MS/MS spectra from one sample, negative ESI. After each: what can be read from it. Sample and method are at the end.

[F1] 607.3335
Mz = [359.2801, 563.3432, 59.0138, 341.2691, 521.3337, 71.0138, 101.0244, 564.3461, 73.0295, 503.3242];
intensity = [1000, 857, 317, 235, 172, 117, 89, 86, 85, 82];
assignment = ["C20H39O5-", "C28H51O11-", "C2H3O2-", "", "C26H49O10-", "C3H3O2-", "C4H5O3-", "", "C3H5O2-", "C26H47O9-"]
Annotation: C29H51O13-; most likely C29H52O13 as [M-H]-. No structure assigned. Estimated probability 0.82. Energy setting: 27.5.

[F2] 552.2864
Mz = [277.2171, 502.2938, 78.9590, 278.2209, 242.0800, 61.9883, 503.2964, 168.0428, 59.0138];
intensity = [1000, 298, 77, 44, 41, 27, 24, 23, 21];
assignment = ["C18H29O2-", "", "", "", "", "", "", "", ""]
Annotation: A weak lead: LPC 18:3, C26H48NO7P, [M+Cl]-. Estimated probability 0.60. Energy setting: 27.5.

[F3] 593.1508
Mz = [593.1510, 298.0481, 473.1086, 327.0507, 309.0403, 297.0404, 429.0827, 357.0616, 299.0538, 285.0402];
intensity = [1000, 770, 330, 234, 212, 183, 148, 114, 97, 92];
assignment = ["C27H29O15- precursor", "C16H10O6-•", "C23H21O11-", "C17H11O7-", "C17H9O6-", "C16H9O6-", "C21H17O10-", "C18H13O8-", "", "C15H9O6-"]
Annotation: [M-H]- of C27H30O15; a weak lead is Orientin 2''-O-rhamnoside, CC1OC(OC2C(c3c(O)cc(O)c4c(=O)cc(-c5ccc(O)c(O)c5)oc34)OC(CO)C(O)C2O)C(O)C(O)C1O or something close to it. Likely class: Flavonoids. Estimated probability 0.52. Energy setting: 27.5.
Ranked candidates for C27H30O15 [M-H]-: Orientin 2''-O-rhamnoside, CC1OC(OC2C(c3c(O)cc(O)c4c(=O)cc(-c5ccc(O)c(O)c5)oc34)OC(CO)C(O)C2O)C(O)C(O)C1O (38%); 2''-O-rhamnosylisoorietin, CC1OC(OC2C(c3c(O)cc4oc(-c5ccc(O)c(O)c5)cc(=O)c4c3O)OC(CO)C(O)C2O)C(O)C(O)C1O (8%); other (54%)

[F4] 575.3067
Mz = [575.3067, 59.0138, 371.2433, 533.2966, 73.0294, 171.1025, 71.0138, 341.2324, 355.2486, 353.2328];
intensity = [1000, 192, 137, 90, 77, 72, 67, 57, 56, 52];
assignment = ["C28H47O12- precursor", "C2H3O2-", "", "C26H45O11-", "C3H5O2-", "C9H15O3-", "C3H3O2-", "", "C20H35O5-", ""]
Annotation: Best ion formula, uncertain: C28H47O12-. Estimated probability 0.78. Energy setting: 27.5.

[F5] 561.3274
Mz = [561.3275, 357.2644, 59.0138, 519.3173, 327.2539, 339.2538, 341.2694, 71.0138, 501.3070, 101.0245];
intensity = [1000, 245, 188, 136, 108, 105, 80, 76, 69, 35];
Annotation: Mass differences fit C2H2O to 519.3173, C2H4O2 to 501.3070. Candidate ion formulas, none certain: C28H49O11- 0.62. Under C28H49O11-: assigned ions: 519.3173 C26H47O10-, 501.3070 C26H45O9-, 357.2644 C20H37O5-, 341.2694 C20H37O4-, 339.2538 C20H35O4-, 327.2539 C19H35O4-, 101.0245 C4H5O3-, 71.0138 C3H3O2-, 59.0138 C2H3O2-. Energy setting: 27.5.

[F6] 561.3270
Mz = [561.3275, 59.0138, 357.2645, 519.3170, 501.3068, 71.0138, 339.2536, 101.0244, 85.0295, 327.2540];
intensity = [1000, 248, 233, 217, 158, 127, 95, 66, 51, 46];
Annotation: Mass differences fit C2H2O to 519.3170, C2H4O2 to 501.3068. Fragments with one fitting formula: 101.0244 C4H5O3-, 85.0295 C4H5O2-, 71.0138 C3H3O2-, 59.0138 C2H3O2-. Candidate ion formulas, none certain: C28H49O11- 0.43. Energy setting: 27.5.

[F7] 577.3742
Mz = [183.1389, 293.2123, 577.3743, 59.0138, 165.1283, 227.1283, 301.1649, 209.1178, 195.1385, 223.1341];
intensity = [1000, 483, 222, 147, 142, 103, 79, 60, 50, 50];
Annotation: Fragments with one fitting formula: 165.1283 C11H17O-, 59.0138 C2H3O2-. Energy setting: 27.5.

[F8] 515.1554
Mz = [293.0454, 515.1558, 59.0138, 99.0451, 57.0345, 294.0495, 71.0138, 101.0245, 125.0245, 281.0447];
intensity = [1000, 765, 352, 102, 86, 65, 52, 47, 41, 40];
assignment = ["C17H9O5-", "C26H27O11- precursor", "C2H3O2-", "C5H7O2-", "C3H5O-", "", "C3H3O2-", "C4H5O3-", "C6H5O3-", ""]
Annotation: C26H27O11-; most likely C26H28O11 as [M-H]-. No structure assigned. Estimated probability 0.79. Energy setting: 27.5.

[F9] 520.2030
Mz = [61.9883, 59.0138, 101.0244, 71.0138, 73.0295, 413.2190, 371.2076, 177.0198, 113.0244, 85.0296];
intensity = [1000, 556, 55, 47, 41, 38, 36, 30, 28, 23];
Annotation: Candidate ion formulas, none certain: C22H34NO13- 0.75. Under C22H34NO13-: fragment formulas: 101.0244 C4H5O3-, 73.0295 C3H5O2-, 71.0138 C3H3O2-, 59.0138 C2H3O2-. Energy setting: 27.5.

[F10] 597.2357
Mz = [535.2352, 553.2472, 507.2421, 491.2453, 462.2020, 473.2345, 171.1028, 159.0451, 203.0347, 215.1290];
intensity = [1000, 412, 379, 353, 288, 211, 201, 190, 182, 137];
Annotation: Mass differences fit CO2 to 553.2472. Fragments with one fitting formula: 171.1028 C9H15O3-. Energy setting: 27.5.

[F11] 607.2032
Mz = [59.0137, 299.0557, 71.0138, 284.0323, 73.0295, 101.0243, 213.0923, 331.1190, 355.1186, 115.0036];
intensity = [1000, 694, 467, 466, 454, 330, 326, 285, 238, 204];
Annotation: Fragments with one fitting formula: 115.0036 C4H3O4-, 101.0243 C4H5O3-, 73.0295 C3H5O2-, 71.0138 C3H3O2-, 59.0137 C2H3O2-. Energy setting: 27.5.

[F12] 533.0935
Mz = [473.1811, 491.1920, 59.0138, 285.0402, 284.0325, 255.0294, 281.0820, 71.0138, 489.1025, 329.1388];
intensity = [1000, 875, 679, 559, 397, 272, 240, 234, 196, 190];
assignment = ["", "", "C2H3O2-", "C15H9O6-", "C15H8O6-•", "", "C17H13O4-", "C3H3O2-", "", ""]
Annotation: The ion is C24H21O14-. Likely class: Flavonoids. Estimated probability 1.00. Energy setting: 27.5.

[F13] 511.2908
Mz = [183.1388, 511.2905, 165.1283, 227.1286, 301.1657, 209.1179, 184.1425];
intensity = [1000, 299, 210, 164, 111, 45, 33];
assignment = ["C11H19O2-", "C27H43O9- precursor", "C11H17O-", "C12H19O4-", "C15H25O6-", "C12H17O3-", ""]
Annotation: Best ion formula, uncertain: C27H43O9-. Energy setting: 27.5.

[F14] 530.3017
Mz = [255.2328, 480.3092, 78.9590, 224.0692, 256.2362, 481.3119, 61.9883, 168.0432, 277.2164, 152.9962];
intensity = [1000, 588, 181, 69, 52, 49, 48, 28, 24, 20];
assignment = ["C16H31O2-", "", "", "", "", "", "", "", "", ""]
Annotation: Likely the lipid LPC 16:0 (C24H50NO7P, [M+Cl]-). Estimated probability 0.85. Energy setting: 27.5.

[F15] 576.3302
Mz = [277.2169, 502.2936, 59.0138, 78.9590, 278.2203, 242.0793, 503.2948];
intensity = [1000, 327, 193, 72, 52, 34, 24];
assignment = ["C18H29O2-", "C25H45NO7P-", "C2H3O2-", "O3P-", "", "", ""]
Annotation: C28H51NO9P-; most likely C26H48NO7P as [M+CH3COO]-. No structure assigned. Likely class: Glycerophospholipids. Estimated probability 0.85. Energy setting: 27.5.

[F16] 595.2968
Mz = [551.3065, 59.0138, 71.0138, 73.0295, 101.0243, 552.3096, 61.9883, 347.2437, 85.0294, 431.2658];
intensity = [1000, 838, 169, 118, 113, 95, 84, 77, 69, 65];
assignment = ["", "C2H3O2-", "C3H3O2-", "C3H5O2-", "C4H5O3-", "", "", "C18H35O6-", "C4H5O2-", "C22H39O8-"]
Annotation: C27H47O14-; most likely C27H48O14 as [M-H]-. No structure assigned. Estimated probability 0.92. Energy setting: 27.5.

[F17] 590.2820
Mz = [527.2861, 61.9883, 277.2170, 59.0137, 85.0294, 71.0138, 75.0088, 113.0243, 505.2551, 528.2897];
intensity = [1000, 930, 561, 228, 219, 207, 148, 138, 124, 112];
assignment = ["", "", "C18H29O2-", "C2H3O2-", "C4H5O2-", "C3H3O2-", "C2H3O3-", "C5H5O3-", "C23H39NO11-•", ""]
Annotation: Best ion formula, uncertain: C27H44NO13-. Estimated probability 0.51. Energy setting: 27.5.

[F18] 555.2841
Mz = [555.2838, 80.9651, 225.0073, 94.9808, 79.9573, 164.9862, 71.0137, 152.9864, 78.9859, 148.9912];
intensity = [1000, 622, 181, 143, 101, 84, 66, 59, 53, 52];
assignment = ["C25H47O11S- precursor", "HO3S-", "C6H9O7S-", "CH3O3S-", "", "C4H5O5S-", "C3H3O2-", "C3H5O5S-", "CH3O2S-", "C4H5O4S-"]
Annotation: A weak lead: SQMG 16:0, C25H48O11S, [M-H]-. Estimated probability 0.62. Energy setting: 27.5.

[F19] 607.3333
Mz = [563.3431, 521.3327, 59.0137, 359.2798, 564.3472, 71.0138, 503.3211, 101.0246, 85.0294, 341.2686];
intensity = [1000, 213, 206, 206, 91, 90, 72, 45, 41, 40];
assignment = ["C28H51O11-", "C26H49O10-", "C2H3O2-", "C20H39O5-", "", "C3H3O2-", "", "C4H5O3-", "C4H5O2-", ""]
Annotation: C29H51O13-; most likely C29H52O13 as [M-H]-. No structure assigned. Estimated probability 0.84. Energy setting: 27.5.

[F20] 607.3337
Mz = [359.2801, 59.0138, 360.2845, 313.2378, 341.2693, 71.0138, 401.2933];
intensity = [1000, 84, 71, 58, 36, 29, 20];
assignment = ["C20H39O5-", "C2H3O2-", "", "", "", "", ""]
Annotation: C29H51O13-; most likely C29H52O13 as [M-H]-. No structure assigned. Estimated probability 0.74. Energy setting: 27.5.

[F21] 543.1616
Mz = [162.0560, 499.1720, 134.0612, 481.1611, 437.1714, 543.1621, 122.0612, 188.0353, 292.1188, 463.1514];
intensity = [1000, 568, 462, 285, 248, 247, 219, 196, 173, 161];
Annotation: Mass differences fit CO2 to 499.1720. Fragments with one fitting formula: 122.0612 C7H8NO-. Candidate ion formulas, none certain: C26H27N2O11- 0.18. Energy setting: 27.5.

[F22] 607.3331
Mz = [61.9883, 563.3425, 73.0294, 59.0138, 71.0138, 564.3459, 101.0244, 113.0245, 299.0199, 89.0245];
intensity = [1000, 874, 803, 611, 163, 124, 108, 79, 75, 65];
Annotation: The ion is C29H51O13-. Energy setting: 27.5.

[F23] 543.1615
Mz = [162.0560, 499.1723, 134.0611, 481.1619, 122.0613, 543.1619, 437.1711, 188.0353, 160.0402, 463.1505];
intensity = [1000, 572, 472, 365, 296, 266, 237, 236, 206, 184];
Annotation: Mass differences fit CO2 to 499.1723. Fragments with one fitting formula: 122.0613 C7H8NO-. Candidate ion formulas, none certain: C26H27N2O11- 0.21. Energy setting: 27.5.

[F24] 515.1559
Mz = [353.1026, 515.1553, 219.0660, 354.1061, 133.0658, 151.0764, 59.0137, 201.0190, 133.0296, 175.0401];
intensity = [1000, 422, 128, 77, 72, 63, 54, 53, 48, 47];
assignment = ["C20H17O6-", "C26H27O11- precursor", "C12H11O4-", "", "C9H9O-", "C9H11O2-", "C2H3O2-", "", "C8H5O2-", "C10H7O3-"]
Annotation: [M-H]- of C26H28O11; a weak lead is Luteone 7-glucoside, CC(C)=CCc1c(OC2OC(CO)C(O)C(O)C2O)cc2occ(-c3ccc(O)cc3O)c(=O)c2c1O or something close to it. Estimated probability 0.50. Energy setting: 27.5.

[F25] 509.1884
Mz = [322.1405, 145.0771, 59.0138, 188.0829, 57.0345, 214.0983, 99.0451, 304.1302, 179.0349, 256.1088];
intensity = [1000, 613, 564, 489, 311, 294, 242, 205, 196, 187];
assignment = ["C15H20N3O5-", "C9H9N2-", "C2H3O2-", "C10H10N3O-", "C3H5O-", "C12H12N3O-", "C5H7O2-", "C15H18N3O4-", "C9H7O4-", "C14H14N3O2-"]
Annotation: C22H29N4O10-; most likely C22H30N4O10 as [M-H]-. No structure assigned. Estimated probability 0.77. Energy setting: 27.5.

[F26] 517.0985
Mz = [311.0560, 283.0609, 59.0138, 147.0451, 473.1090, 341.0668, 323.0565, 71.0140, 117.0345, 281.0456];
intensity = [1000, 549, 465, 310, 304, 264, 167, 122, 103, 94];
assignment = ["C17H11O6-", "C16H11O5-", "C2H3O2-", "C9H7O2-", "C23H21O11-", "C18H13O7-", "C18H11O6-", "C3H3O2-", "C8H5O-", "C16H9O5-"]
Annotation: Tentatively O=C(O)CC(=O)OCC1OC(c2c(O)cc(O)c3c(=O)cc(-c4ccc(O)cc4)oc23)C(O)C(O)C1O (C24H22O13, [M-H]-). Likely class: Flavonoids. Estimated probability 0.57. Energy setting: 27.5.
Ranked candidates for C24H22O13 [M-H]-: O=C(O)CC(=O)OCC1OC(c2c(O)cc(O)c3c(=O)cc(-c4ccc(O)cc4)oc23)C(O)C(O)C1O (57%); other (43%)

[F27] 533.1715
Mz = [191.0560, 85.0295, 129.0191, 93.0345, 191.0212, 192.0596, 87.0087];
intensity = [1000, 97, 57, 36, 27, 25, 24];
assignment = ["C7H11O6-", "C4H5O2-", "C5H5O4-", "", "", "", ""]
Annotation: Best ion formula, uncertain: C19H33O17-. Estimated probability 0.82. Energy setting: 27.5.

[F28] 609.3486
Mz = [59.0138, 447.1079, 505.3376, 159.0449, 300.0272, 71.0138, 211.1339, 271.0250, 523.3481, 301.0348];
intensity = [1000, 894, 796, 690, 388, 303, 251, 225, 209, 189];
assignment = ["C2H3O2-", "", "C26H49O9-", "C10H7O2-", "", "C3H3O2-", "C12H19O3-", "", "C26H51O10-", ""]
Annotation: C29H53O13-; most likely C29H54O13 as [M-H]-. No structure assigned. Estimated probability 0.85. Energy setting: 27.5.

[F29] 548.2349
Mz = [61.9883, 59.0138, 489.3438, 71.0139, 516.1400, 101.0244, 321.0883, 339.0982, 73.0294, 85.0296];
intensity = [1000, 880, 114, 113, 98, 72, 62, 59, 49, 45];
assignment = ["", "C2H3O2-", "", "C3H3O2-", "", "C4H5O3-", "", "", "C3H5O2-", "C4H5O2-"]
Annotation: Best ion formula, uncertain: C24H38NO13-. Estimated probability 0.57. Energy setting: 27.5.

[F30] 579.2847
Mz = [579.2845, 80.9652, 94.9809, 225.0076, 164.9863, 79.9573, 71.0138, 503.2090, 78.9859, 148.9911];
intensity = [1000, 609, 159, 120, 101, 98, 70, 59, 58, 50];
assignment = ["C27H47O11S- precursor", "HO3S-", "CH3O3S-", "C6H9O7S-", "C4H5O5S-", "", "C3H3O2-", "", "CH3O2S-", "C4H5O4S-"]
Annotation: Likely the lipid SQMG 18:2 (C27H48O11S, [M-H]-). Estimated probability 0.85. Energy setting: 27.5.

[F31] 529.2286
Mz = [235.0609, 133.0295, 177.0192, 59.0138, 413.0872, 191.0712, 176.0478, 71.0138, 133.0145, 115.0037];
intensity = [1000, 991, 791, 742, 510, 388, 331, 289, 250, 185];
assignment = ["C12H11O5-", "C8H5O2-", "C9H5O4-", "C2H3O2-", "", "C11H11O3-", "C10H8O3-•", "C3H3O2-", "C4H5O5-", "C4H3O4-"]
Annotation: Best ion formula, uncertain: C25H37O12-. Estimated probability 0.81. Energy setting: 27.5.

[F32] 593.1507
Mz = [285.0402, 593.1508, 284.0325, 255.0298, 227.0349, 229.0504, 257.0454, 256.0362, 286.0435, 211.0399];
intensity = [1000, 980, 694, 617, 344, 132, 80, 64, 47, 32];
assignment = ["C15H9O6-", "C27H29O15- precursor", "C15H8O6-•", "", "C13H7O4-", "C13H9O4-", "C14H9O5-", "", "", ""]
Annotation: [M-H]- of C27H30O15; a weak lead is kaempferol-3-O-rutinoside, CC1OC(OCC2OC(Oc3c(-c4ccc(O)cc4)oc4cc(O)cc(O)c4c3=O)C(O)C(O)C2O)C(O)C(O)C1O or something close to it. Likely class: Flavonoids. Estimated probability 0.67. Energy setting: 27.5.
Ranked candidates for C27H30O15 [M-H]-: kaempferol-3-O-rutinoside, CC1OC(OCC2OC(Oc3c(-c4ccc(O)cc4)oc4cc(O)cc(O)c4c3=O)C(O)C(O)C2O)C(O)C(O)C1O (67%); Kaempferol-3-O-glucoside-3''-rhamnoside, CC1OC(OC2C(O)C(CO)OC(Oc3c(-c4ccc(O)cc4)oc4cc(O)cc(O)c4c3=O)C2O)C(O)C(O)C1O (3%); Kaempferol-7-O-neohesperidoside, CC1OC(OC2C(Oc3c(-c4ccc(O)cc4)oc4cc(O)cc(O)c4c3=O)OC(CO)C(O)C2O)C(O)C(O)C1O (3%); other (27%)

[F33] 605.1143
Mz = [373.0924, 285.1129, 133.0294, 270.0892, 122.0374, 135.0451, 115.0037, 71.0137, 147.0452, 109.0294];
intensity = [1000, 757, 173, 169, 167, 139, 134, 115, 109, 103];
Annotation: Fragments with one fitting formula: 115.0037 C4H3O4-, 109.0294 C6H5O2-, 71.0137 C3H3O2-. Energy setting: 27.5.

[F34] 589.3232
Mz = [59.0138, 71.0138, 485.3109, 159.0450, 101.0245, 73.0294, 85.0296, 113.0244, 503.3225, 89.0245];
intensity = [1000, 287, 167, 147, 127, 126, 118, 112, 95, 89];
assignment = ["C2H3O2-", "C3H3O2-", "", "C10H7O2-", "C4H5O3-", "C3H5O2-", "C4H5O2-", "C5H5O3-", "C26H47O9-", "C3H5O3-"]
Annotation: C29H49O12-; most likely C29H50O12 as [M-H]-. No structure assigned. Estimated probability 0.84. Energy setting: 27.5.

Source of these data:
Source given for the study: Ficus carica
MS platform: Q Exactive
Data set: Reference metabolome of Ficus carica, several tissues, redundant spectra removed
